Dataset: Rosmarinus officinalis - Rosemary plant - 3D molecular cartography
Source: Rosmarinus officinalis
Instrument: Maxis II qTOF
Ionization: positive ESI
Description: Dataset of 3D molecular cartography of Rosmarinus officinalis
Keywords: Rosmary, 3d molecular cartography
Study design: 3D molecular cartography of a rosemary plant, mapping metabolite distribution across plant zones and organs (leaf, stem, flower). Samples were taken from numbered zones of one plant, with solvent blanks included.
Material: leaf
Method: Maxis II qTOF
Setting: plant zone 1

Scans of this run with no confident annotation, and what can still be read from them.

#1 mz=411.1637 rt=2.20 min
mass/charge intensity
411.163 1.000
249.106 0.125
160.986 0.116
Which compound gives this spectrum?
Best ion formula, uncertain: C18H28NaO9+. This ion alone may not settle the call.

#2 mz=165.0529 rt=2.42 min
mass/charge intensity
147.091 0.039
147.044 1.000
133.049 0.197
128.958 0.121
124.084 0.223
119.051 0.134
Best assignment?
Tentative formulas, best first: C4H10ClN4O+ (score 0.10, explains 35%).

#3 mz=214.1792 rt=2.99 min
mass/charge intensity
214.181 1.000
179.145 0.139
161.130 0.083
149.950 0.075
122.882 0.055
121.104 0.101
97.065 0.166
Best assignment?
Best ion formula, uncertain: C12H24NO2+.
